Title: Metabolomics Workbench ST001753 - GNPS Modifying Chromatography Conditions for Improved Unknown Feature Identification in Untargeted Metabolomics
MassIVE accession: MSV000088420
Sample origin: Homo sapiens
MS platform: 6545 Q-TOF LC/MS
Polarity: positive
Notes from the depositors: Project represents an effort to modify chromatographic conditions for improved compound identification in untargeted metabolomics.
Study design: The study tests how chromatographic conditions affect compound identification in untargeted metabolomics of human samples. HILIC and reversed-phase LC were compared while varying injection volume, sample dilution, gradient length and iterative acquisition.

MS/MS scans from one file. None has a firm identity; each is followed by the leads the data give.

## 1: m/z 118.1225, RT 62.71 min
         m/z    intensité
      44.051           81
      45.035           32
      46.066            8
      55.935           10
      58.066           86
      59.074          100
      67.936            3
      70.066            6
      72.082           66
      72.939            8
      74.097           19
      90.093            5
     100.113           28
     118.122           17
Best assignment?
Ion formula probably C6H16NO+. This spectrum alone may not be enough to confirm it.

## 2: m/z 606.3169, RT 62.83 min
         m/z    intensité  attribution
      70.067            2
      86.097           11    C5H12N+
     104.108           85   C5H14NO+
     105.112            3
     146.983            3
     158.082            2
     337.115            2
     423.248            9
     503.214            2
     547.242          100 C27H41NaO8P+ (loss of C3H9N)
     548.247           10
     562.250            4
     606.314           55  precursor
What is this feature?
Likely the lipid PC 22:5 (C30H50NO8P, [M+Na]+). This ion alone may not settle the call.

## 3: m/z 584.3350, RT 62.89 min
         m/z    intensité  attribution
      60.081            4
      86.096            8    C5H12N+
     104.107           74   C5H14NO+
     184.072           70 C5H15NO4P+
     185.079            3
     258.106            3
     285.121            3
     299.135           10
     408.277            2
     525.251            6
     548.311            8 C30H47NO6P+ (loss of 2 H2O)
     566.322          100 C30H49NO7P+ (loss of H2O)
     567.230            4
     567.325            9
Identity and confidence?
C30H51NO8P+; most likely C30H50NO8P as [M+H]+. No structure assigned. Class: Glycerophospholipids.

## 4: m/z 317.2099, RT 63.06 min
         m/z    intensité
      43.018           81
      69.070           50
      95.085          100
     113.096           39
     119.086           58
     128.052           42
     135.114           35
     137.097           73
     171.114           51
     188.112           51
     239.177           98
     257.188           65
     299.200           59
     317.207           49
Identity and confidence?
Ion formula probably C20H29O3+.

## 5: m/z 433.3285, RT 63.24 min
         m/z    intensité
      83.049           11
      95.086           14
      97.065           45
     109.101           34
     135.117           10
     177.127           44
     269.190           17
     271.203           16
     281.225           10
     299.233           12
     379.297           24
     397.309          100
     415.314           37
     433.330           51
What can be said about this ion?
Precursor loses 3 H2O to 379.297. Fragments with one fitting formula: 135.117 C10H15+, 109.101 C8H13+, 97.065 C6H9O+, 95.086 C7H11+, 83.049 C5H7O+. No formula scored well. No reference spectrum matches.

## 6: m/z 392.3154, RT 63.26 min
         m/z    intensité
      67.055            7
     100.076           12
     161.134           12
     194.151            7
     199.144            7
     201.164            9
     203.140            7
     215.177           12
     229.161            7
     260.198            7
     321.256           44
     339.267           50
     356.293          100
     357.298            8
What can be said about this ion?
Precursor loses 2 H2O to 356.293. No formula scored well. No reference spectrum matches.

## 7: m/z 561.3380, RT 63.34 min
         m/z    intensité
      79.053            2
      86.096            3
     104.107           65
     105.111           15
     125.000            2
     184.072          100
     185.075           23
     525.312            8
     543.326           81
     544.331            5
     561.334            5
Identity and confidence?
Precursor loses H2O to 543.326. Fragments with one fitting formula: 104.107 C5H14NO+. No formula scored well. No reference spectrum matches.

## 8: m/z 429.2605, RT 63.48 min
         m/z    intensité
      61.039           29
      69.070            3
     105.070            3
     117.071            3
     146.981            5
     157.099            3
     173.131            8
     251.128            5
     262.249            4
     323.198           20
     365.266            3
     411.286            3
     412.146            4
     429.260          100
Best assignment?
Fragments with one fitting formula: 105.070 C8H9+, 69.070 C5H9+. No formula scored well. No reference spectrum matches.

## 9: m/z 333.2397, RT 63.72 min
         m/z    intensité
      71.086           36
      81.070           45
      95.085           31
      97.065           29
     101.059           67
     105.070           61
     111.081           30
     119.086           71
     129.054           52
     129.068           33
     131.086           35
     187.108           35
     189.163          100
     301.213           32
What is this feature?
Precursor loses CH4O to 301.213. Fragments with one fitting formula: 119.086 C9H11+, 105.070 C8H9+, 101.059 C5H9O2+, 97.065 C6H9O+, 95.085 C7H11+, 81.070 C6H9+. Formula candidates: C19H34NaO3+ (78% of fragment height). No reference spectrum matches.

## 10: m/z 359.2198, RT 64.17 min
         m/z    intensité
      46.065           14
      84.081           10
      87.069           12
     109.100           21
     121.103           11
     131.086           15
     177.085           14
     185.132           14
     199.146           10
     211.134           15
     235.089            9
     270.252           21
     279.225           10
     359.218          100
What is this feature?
Fragments with one fitting formula: 131.086 C10H11+, 84.081 C5H10N+, 46.065 C2H8N+. No formula scored well. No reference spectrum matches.

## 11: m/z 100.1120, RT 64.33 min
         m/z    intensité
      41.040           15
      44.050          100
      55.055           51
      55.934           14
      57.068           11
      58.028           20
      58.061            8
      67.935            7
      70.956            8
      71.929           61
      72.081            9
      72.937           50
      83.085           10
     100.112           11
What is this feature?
Ion formula probably C6H14N+. This spectrum alone may not be enough to confirm it.

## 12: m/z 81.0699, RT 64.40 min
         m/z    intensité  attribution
      41.039          100 C3H5+ (loss of C3H4)
      41.065            2
      51.022            2
      53.039           64 C4H5+ (loss of C2H4)
      55.056            7
      62.963           42
      62.979           13
      65.040           11
      77.039           14
      79.055           64
      81.069           41  precursor
Which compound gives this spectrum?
Ion formula probably C6H9+. May be an in-source fragment.

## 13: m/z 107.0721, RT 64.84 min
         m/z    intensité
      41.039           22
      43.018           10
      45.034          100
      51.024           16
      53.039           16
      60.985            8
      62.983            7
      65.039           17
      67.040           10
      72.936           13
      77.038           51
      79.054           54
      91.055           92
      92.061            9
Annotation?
Fragments with one fitting formula: 79.054 C6H7+, 77.038 C6H5+, 65.039 C5H5+, 53.039 C4H5+, 41.039 C3H5+. No formula scored well. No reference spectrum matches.

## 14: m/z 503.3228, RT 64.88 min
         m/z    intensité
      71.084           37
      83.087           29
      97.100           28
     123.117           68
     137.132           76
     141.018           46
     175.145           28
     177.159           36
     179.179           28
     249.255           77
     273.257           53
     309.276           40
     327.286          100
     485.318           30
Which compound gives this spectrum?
Fragments with one fitting formula: 141.018 C6H5O4+, 137.132 C10H17+, 123.117 C9H15+. No formula scored well. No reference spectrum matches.

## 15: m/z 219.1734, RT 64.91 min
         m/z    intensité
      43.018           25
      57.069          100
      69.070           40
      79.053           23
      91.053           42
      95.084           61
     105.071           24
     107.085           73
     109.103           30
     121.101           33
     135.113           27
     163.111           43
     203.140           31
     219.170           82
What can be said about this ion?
Precursor loses C4H8 to 163.111. Fragments with one fitting formula: 163.111 C11H15O+, 121.101 C9H13+, 107.085 C8H11+, 57.069 C4H9+, 43.018 C2H3O+. No formula scored well. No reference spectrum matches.
